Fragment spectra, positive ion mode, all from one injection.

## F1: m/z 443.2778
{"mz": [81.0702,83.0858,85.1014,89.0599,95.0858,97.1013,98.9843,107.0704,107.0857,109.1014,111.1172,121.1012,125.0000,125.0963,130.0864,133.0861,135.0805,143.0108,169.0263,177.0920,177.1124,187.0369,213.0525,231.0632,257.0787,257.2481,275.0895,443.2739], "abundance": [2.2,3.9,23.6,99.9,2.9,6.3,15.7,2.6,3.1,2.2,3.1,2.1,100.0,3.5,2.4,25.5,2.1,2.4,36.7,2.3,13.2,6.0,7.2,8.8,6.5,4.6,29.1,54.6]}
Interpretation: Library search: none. Tentative formulas, best first: C20H44O8P+ (100% of fragment height); C25H40NaO5+ (100% of fragment height). Low-mass fragments fit 97.1013 C7H13+, 89.0599 C4H9O2+, 85.1014 C6H13+. Commonly read as 89.0599 (polyethylene glycol unit), though other structures fit. RT 10.1 min.

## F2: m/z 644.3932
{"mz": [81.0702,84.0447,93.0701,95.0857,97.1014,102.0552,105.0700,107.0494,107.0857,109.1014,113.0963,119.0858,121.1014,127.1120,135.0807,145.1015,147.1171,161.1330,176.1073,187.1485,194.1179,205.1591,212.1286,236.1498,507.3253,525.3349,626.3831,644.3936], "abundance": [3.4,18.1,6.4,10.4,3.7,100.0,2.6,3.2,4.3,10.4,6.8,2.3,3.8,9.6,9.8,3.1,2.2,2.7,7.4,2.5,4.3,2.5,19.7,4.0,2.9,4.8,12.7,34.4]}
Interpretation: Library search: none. Tentative formulas, best first: C33H59NO9P+ (100% of fragment height); C35H54N3O8+ (100% of fragment height); C38H55NNaO6+ (100% of fragment height). The first would be C33H58NO9P as [M+H]+. Under C33H59NO9P+: fragments: 626.3831 C33H57NO8P+, 525.3349 C29H50O6P+, 236.1498 C10H22NO5+, 212.1286 C11H18NO3+, 194.1179 C11H16NO2+, 176.1073 C11H14NO+, 135.0807 C9H11O+, 127.1120 C8H15O+, 113.0963 C7H13O+, 109.1014 C8H13+, 107.0857 C8H11+, 102.0552 C4H8NO2+, 95.0857 C7H11+, 93.0701 C7H9+, 84.0447 C4H6NO+. Mass differences fit H2O to 626.3831. RT 10.0 min.

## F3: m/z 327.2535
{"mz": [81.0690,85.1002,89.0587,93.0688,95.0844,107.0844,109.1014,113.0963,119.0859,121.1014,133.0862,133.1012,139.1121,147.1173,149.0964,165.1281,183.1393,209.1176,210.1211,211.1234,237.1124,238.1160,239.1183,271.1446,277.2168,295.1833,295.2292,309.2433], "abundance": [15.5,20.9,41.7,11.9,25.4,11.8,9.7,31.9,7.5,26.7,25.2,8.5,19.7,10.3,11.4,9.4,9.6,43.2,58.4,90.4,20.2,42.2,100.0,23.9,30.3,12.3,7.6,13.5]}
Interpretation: The ion is C19H35O4+. This scan alone may not settle the call. RT 10.1 min.

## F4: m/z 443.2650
{"mz": [79.0546,81.0702,83.0494,83.0858,91.0544,93.0701,95.0858,97.1014,107.0857,109.1014,111.0807,117.0701,119.0855,121.1015,125.0964,135.0807,139.1120,143.1070,153.0913,157.1227,171.1021,185.1175,189.1122,203.1281,340.3216,443.2651], "abundance": [8.4,7.0,1.9,17.7,1.9,7.2,1.3,65.9,30.3,3.2,3.8,2.1,1.0,1.3,100.0,22.5,1.2,2.2,18.6,7.6,4.8,2.0,1.6,47.3,1.2,43.2], "ion": ["C6H7+","C6H9+","","C6H11+","","C7H9+","","C7H13+","C8H11+","","","","","","C8H13O+","C9H11O+","","","C9H13O2+","C9H17O2+","C9H15O3+","","","C10H19O4+","","C23H39O8+ (precursor)"]}
Interpretation: Likely formula C23H38O8 ([M+H]+, ion C23H39O8+). Confidence 0.74. RT 10.1 min.

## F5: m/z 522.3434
{"mz": [79.0547,81.0702,91.0544,93.0701,95.0494,95.0857,97.1014,103.0390,104.1073,105.0701,107.0857,109.1015,117.0704,119.0859,121.1015,125.0964,131.0858,133.1014,135.0806,145.1015,184.0735,203.1284,206.0660,229.1441,240.2691,259.1545,267.1511,522.3449], "abundance": [4.0,3.8,5.7,4.5,1.9,3.7,1.8,2.0,4.4,4.2,2.7,2.1,1.6,3.4,1.9,2.2,2.2,2.4,1.4,1.5,1.4,1.7,2.0,2.4,41.5,3.0,1.5,100.0], "ion": ["C6H7+","C6H9+","C7H7+","C7H9+","C6H7O+","C7H11+","C7H13+","C4H7O3+","C5H14NO+","C8H9+","C8H11+","C8H13+","","C9H11+","C9H13+","C8H13O+","C10H11+","","","","","C10H19O4+","C7H12NO6+","C12H21O4+","C16H34N+","C13H23O5+","","C29H48NO7+ (precursor)"]}
Interpretation: Tentative composition C29H48NO7+. Confidence 0.72. RT 10.0 min.

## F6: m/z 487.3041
{"mz": [83.0858,85.1014,87.0443,89.0599,95.0857,97.1014,98.9844,99.1170,109.1013,111.1171,117.0913,125.0001,133.0862,169.0264,169.1954,177.1127,187.0371,213.0526,213.2217,231.0634,257.0790,257.2475,275.0892,301.1054,301.2743,303.1058,319.1158,487.3051], "abundance": [3.3,22.3,1.8,61.7,2.2,5.1,10.7,2.9,1.8,3.1,3.7,100.0,30.3,37.5,2.3,4.4,3.3,8.7,1.9,4.5,7.2,2.2,4.1,3.8,2.2,6.5,13.4,54.5], "ion": ["","C6H13+","","C4H9O2+","","C7H13+","H4O4P+","","","","","C2H6O4P+","","C4H10O5P+","","C8H17O4+","","C6H14O6P+","","C6H16O7P+","C8H18O7P+","","C8H20O8P+","","","","C10H24O9P+","C22H48O9P+ (precursor)"]}
Interpretation: Tentatively CCCCCCCCCCCCOCCOCCOCCOCCOCCOP(=O)(O)O or a related isomer (C22H47O9P, [M+H]+). Class: Organic phosphoric acids and derivatives. Confidence 0.65. RT 10.2 min.
Ranked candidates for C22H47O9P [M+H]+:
CCCCCCCCCCCCOCCOCCOCCOCCOCCOP(=O)(O)O, p=0.65
something else, p=0.35

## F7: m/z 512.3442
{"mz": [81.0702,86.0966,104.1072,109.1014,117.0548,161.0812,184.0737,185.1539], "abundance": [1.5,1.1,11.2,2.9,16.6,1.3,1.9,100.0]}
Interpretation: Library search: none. Tentative formulas, best first: C24H50NO10+ (100% of fragment height). Under C24H50NO10+: peaks explained: 185.1539 C11H21O2+, 117.0548 C5H9O3+. RT 10.2 min.

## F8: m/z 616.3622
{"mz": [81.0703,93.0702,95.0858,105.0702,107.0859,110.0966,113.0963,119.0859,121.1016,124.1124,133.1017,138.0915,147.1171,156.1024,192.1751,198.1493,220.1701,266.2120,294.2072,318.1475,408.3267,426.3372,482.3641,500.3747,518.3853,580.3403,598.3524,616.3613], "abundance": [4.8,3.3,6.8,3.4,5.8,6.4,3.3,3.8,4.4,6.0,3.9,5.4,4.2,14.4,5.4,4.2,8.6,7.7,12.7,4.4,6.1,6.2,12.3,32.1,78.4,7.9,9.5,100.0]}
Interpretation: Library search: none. Tentative formulas, best first: C33H55KNO7+ (100% of fragment height). Mass differences fit H2O to 598.3524, 2 H2O to 580.3403, H3PO4 to 518.3853. Low-mass fragments fit 156.1024 C8H14NO2+, 147.1171 C11H15+, 138.0915 C8H12NO+, 124.1124 C8H14N+, 121.1016 C9H13+, 110.0966 C7H12N+, 107.0859 C8H11+, 95.0858 C7H11+, 81.0703 C6H9+. RT 10.0 min.

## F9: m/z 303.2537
{"mz": [81.0702,83.0858,85.1014,91.0544,93.0701,95.0857,97.1014,107.0857,109.0651,109.1014,111.1170,119.0858,121.1013,123.1170,133.1015,135.1171,137.1326,147.1171,169.0865,170.0896,211.2061,217.1955,229.2165,235.2060,243.1384,254.1478,285.1859,285.2432], "abundance": [56.5,23.5,52.8,8.8,9.6,94.4,26.8,9.8,12.7,52.2,18.0,9.6,9.9,27.9,10.2,6.4,13.0,9.1,26.1,30.4,39.9,12.0,11.7,8.1,6.8,6.7,11.4,100.0], "ion": ["C6H9+","C6H11+","C6H13+","C7H7+","C7H9+","C7H11+","C7H13+","C8H11+","C7H9O+","C8H13+","C8H15+","C9H11+","C9H13+","C9H15+","","C10H15+","C10H17+","C11H15+","","","C14H27O+ loss of C3H8O3","C16H25+ loss of CH10O4","C14H29O2+ loss of C3H6O2","C16H27O+ loss of CH8O3","","","","C17H33O3+ loss of H2O"]}
Interpretation: Tentatively the lipid MG 14:0 (C17H34O4, [M+H]+). Confidence 0.62. RT 10.0 min.

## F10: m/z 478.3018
{"mz": [79.0545,81.0701,83.0857,93.0700,97.1013,107.0856,109.1013,111.0806,117.0700,125.0962,135.0805,143.1068,153.0911,157.1225,171.1017,185.1173,189.1123,203.1279,227.1281,259.1543,397.2226,429.2488,443.2644], "abundance": [2.8,2.2,6.0,3.0,29.2,13.0,1.8,1.3,1.0,56.1,12.8,2.0,11.4,4.4,8.5,2.0,30.0,39.3,24.0,100.0,1.2,2.5,23.0], "ion": ["","","C6H11+","","C7H13+","C8H11+","","","","C8H13O+","C9H11O+","","C9H13O2+","C9H17O2+","C9H15O3+","","C9H17O4+","C10H19O4+","C12H19O4+","C13H23O5+","","","C23H39O8+ loss of H2O + NH3"]}
Interpretation: Tentative composition C23H44NO9+. RT 10.0 min.

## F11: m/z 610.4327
{"mz": [81.0701,83.0858,84.0447,93.0701,95.0857,97.1013,99.0440,102.0551,107.0857,109.1014,111.0806,113.0963,125.0963,127.1119,135.0806,139.0756,157.0864,176.1071,183.1021,184.0737,189.1124,197.1175,203.1281,212.1284,215.1283,229.1439,592.4216,610.4374], "abundance": [1.6,7.4,2.4,2.5,3.2,6.4,1.4,16.7,3.5,2.7,4.8,1.8,9.1,2.6,3.3,2.1,2.5,2.5,4.1,4.8,2.2,1.8,2.6,3.5,97.2,100.0,2.7,6.0], "ion": ["","C6H11+","","","","C7H13+","","C4H8NO2+","","","C7H11O+","","C8H13O+","","","","","","C10H15O3+","","","","","","C11H19O4+","C12H21O4+","","C34H60NO8+ (precursor)"]}
Interpretation: Tentative composition C34H60NO8+. This scan alone may not settle the call. Confidence 0.77. RT 10.1 min.

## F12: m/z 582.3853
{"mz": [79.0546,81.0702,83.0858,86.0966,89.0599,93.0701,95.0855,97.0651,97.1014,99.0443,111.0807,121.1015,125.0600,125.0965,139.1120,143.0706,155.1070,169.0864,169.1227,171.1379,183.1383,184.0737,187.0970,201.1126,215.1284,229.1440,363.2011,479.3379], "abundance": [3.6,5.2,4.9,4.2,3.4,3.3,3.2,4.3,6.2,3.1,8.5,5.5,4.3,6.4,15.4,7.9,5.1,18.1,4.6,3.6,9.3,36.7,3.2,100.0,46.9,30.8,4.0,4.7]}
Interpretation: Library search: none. No formula scored well. Low-mass fragments fit 169.0864 C9H13O3+, 155.1070 C9H15O2+, 143.0706 C7H11O3+, 139.1120 C9H15O+, 125.0965 C8H13O+, 121.1015 C9H13+, 111.0807 C7H11O+, 97.1014 C7H13+, 81.0702 C6H9+. RT 10.2 min.

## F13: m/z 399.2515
{"mz": [81.0702,83.0859,85.1015,87.0444,89.0600,95.0858,97.1015,98.9844,99.1171,107.0705,107.0857,109.1014,111.1172,113.1327,117.0913,125.0001,133.0862,143.0108,147.1168,157.1019,159.1174,169.0264,169.1955,187.0370,213.0528,231.0635,381.3169,399.2521], "abundance": [2.5,5.1,34.3,2.9,100.0,2.8,8.2,22.5,2.9,2.5,2.2,2.5,4.0,2.2,4.5,65.9,55.8,5.3,2.0,1.8,2.1,23.3,2.1,12.8,4.6,64.6,1.9,39.2], "ion": ["","C6H11+","C6H13+","","C4H9O2+","","C7H13+","H4O4P+","","","","","C8H15+","","C6H13O2+","C2H6O4P+","","C2H8O5P+","","","","C4H10O5P+","","C4H12O6P+","C6H14O6P+","C6H16O7P+","","C18H40O7P+ (precursor)"]}
Interpretation: Tentatively 2-[2-(2-dodecoxyethoxy)ethoxy]ethyl dihydrogen phosphate, CCCCCCCCCCCCOCCOCCOCCOP(=O)(O)O or a related isomer (C18H39O7P, [M+H]+). Confidence 0.50. RT 10.1 min.
Ranked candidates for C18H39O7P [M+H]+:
2-[2-(2-dodecoxyethoxy)ethoxy]ethyl dihydrogen phosphate, CCCCCCCCCCCCOCCOCCOCCOP(=O)(O)O, p=0.39
something else, p=0.61

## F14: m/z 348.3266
{"mz": [83.0858,91.0544,95.0857,97.0650,97.1013,107.0857,111.0806,117.0548,125.0599,125.0963,129.0912,139.0755,143.0705,143.1069,153.0912,157.0862,157.1224,163.0699,169.1590,171.1020,175.0968,189.1124,197.1538,203.1281,240.2690,256.2639,312.3266,348.3280], "abundance": [9.0,32.8,1.6,1.7,3.4,1.7,11.8,1.3,2.0,6.0,8.8,4.9,4.7,3.8,1.1,5.7,1.2,1.3,6.1,1.3,3.8,25.0,4.9,6.7,4.6,2.6,2.3,100.0], "ion": ["C6H11+","C7H7+","C7H11+","C6H9O+","C7H13+","C8H11+","C7H11O+","","","C8H13O+","","","","","","","","","C11H21O+","","","","","","C16H34N+","C16H34NO+ loss of C7H8","","C23H42NO+ (precursor)"]}
Interpretation: The ion is C23H42NO+. This scan alone may not settle the call. Confidence 0.98. RT 10.1 min.
Ranked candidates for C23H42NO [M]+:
CCCCCCCCCCCCCC(O)[N+](C)(C)Cc1ccccc1 (in silico), p=0.04
benzyl-(1-hydroxytetradecan-2-yl)-dimethylazanium, CCCCCCCCCCCCC(CO)[N+](C)(C)Cc1ccccc1, p=0.03
CCCCCCCCCCC(O)CCC[N+](C)(C)Cc1ccccc1 (in silico), p=0.03
CCCCCCCCCCCCC(O)C[N+](C)(C)Cc1ccccc1 (in silico), p=0.03
something else, p=0.87

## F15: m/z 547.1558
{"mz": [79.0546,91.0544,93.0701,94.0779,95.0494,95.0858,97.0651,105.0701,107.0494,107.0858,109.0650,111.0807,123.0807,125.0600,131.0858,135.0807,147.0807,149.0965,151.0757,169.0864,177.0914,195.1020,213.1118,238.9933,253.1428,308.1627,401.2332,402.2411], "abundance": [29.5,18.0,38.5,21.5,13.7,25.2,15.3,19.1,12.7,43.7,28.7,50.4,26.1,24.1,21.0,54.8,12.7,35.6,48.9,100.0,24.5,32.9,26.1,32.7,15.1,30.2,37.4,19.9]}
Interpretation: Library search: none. No formula scored well. Low-mass fragments fit 169.0864 C9H13O3+, 151.0757 C9H11O2+, 149.0965 C10H13O+, 135.0807 C9H11O+, 131.0858 C10H11+, 125.0600 C7H9O2+, 123.0807 C8H11O+, 111.0807 C7H11O+, 109.0650 C7H9O+, 107.0858 C8H11+, 107.0494 C7H7O+, 105.0701 C8H9+, 97.0651 C6H9O+, 95.0858 C7H11+, 95.0494 C6H7O+, 93.0701 C7H9+, 91.0544 C7H7+, 79.0546 C6H7+. Commonly read as 91.0544 (benzyl or tropylium), though other structures fit. RT 10.0 min.

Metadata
Source given for the study: environmental samples
Acquired on: Q Exactive
Material: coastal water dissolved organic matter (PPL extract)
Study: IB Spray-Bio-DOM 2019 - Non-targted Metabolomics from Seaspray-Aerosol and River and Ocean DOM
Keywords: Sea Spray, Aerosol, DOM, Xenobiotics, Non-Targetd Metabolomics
